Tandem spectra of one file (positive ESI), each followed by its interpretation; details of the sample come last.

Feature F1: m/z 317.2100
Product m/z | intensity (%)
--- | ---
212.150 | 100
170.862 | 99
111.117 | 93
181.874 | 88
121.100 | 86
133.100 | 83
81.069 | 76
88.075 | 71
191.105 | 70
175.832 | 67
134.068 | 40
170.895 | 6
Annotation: Ion formula C20H29O3+; adduct and structure open. A better scan would help confirm this. Much of the strong signal is not assigned to this ion. Retention 2.0 min.

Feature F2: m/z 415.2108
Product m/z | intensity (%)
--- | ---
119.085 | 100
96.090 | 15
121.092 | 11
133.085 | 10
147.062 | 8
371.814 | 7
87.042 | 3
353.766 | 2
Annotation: Tentative composition C24H31O6+. Retention 2.1 min.
Annotated peaks: 119.085: C9H11+
Structure candidates, most likely first: Schizandrin, COc1cc2c(c(OC)c1OC)-c1c(cc(OC)c(OC)c1OC)CC(C)(O)C(C)C2 as [M+H-H2O]+ 30%; Dimethyldibenzylidene sorbitol, Cc1ccc(C2OC3COC(c4ccc(C)c(C)c4)OC3C(C(O)CO)O2)cc1C as [M+H]+ 4%; not listed 66%

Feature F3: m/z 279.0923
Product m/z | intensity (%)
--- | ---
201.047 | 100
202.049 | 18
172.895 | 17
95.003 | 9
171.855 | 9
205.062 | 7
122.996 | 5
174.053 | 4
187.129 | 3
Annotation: [M+H]+ of C18H15OP; best candidate, uncertain: Triphenylphosphine oxide, O=P(c1ccccc1)(c1ccccc1)c1ccccc1. Class: Benzene and substituted derivatives. Retention 2.1 min.
Annotated peaks: 201.047: C12H10OP+ loss of C6H6
Structure candidates for C18H15OP [M+H]+, most likely first: Triphenylphosphine oxide, O=P(c1ccccc1)(c1ccccc1)c1ccccc1 64%; not listed 36%

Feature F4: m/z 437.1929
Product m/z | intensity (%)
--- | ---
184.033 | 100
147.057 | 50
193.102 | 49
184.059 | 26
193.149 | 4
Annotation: Tentative composition C24H30NaO6+. A better scan would help confirm this. Retention 2.1 min.
Annotated peaks: 193.102: C15H13+

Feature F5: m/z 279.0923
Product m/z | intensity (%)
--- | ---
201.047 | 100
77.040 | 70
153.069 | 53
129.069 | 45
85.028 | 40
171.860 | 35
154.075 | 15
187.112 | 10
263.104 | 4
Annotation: Tentative composition C18H16OP+. Retention 2.1 min.

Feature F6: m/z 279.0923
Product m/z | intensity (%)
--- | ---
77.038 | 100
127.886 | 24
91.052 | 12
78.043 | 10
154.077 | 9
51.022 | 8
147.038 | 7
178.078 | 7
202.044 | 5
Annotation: Ion formula C18H16OP+; adduct and structure open. A better scan would help confirm this. Retention 2.1 min.

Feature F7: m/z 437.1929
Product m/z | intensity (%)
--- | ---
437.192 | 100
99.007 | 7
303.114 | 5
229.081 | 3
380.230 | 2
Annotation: [M+Na]+ of C24H30O6; best candidate, uncertain: Eplerenone, COC(=O)C1CC2=CC(=O)CCC2(C)C23OC2CC2(C)C(CCC24CCC(=O)O4)C13. Class: Steroids and steroid derivatives. A better scan would help confirm this. Retention 2.1 min.
Annotated peaks: 437.192: C24H30NaO6+ (precursor); 99.007: C4H3O3+
Structure candidates for C24H30O6 [M+Na]+, most likely first: Eplerenone, COC(=O)C1CC2=CC(=O)CCC2(C)C23OC2CC2(C)C(CCC24CCC(=O)O4)C13 52%; not listed 48%

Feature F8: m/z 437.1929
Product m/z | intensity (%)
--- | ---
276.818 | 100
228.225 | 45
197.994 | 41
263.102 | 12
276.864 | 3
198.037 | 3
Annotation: Tentative composition C24H30NaO6+. A better scan would help confirm this. Much of the strong signal is not assigned to this ion. Retention 2.1 min.

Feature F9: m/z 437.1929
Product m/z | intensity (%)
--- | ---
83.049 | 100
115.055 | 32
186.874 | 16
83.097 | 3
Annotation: Tentative composition C24H30NaO6+. This ion alone may not settle the call. Retention 2.1 min.
Annotated peaks: 115.055: C9H7+; 83.049: C5H7O+

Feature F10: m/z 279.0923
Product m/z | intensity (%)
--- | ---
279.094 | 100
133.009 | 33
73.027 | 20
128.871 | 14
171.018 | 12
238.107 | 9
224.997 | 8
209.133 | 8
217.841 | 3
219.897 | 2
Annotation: Tentative composition C18H16OP+. A better scan would help confirm this. Retention 2.1 min.

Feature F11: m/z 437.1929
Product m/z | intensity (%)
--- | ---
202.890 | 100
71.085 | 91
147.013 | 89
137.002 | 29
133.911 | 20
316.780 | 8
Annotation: Tentative composition C24H30NaO6+. A better scan would help confirm this. Much of the strong signal is not assigned to this ion. Retention 2.2 min.

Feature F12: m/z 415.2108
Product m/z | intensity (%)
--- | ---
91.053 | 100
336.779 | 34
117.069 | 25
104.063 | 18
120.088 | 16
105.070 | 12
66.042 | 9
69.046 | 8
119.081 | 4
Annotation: Tentative composition C24H31O6+. Retention 2.2 min.
Annotated peaks: 117.069: C9H9+; 105.070: C8H9+; 91.053: C7H7+
Structure candidates for C24H30O6 [M+H]+, most likely first: ethyl 2-[[4,6-bis(phenylmethoxy)oxan-2-yl]methoxy]acetate, CCOC(=O)COCC1CC(OCc2ccccc2)CC(OCc2ccccc2)O1 11%; not listed 89%

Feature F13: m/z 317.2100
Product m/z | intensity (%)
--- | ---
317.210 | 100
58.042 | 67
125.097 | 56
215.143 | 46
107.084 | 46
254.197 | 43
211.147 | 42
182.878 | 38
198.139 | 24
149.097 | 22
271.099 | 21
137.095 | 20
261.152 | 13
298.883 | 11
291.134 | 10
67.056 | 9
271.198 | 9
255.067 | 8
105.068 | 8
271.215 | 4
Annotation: Ion formula C20H29O3+; adduct and structure open. A better scan would help confirm this. Retention 2.2 min.

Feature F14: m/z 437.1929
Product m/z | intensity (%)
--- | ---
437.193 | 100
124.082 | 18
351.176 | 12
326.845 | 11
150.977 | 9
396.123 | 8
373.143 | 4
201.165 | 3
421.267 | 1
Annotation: Tentative composition C24H30NaO6+. A better scan would help confirm this. Retention 2.2 min.

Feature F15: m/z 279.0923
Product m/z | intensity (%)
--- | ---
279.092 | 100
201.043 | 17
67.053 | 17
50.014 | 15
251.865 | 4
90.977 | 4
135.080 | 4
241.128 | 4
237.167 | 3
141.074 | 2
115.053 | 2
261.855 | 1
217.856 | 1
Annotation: Tentative composition C18H16OP+. Retention 2.2 min.

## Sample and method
Organism: Tunicata
MS platform: 6545 Q-TOF LC/MS
Preparation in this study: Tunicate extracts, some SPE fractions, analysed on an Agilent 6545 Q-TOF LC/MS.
Method: Agilent 6545 Q-TOF LC/MS
Material: tunicate
Project: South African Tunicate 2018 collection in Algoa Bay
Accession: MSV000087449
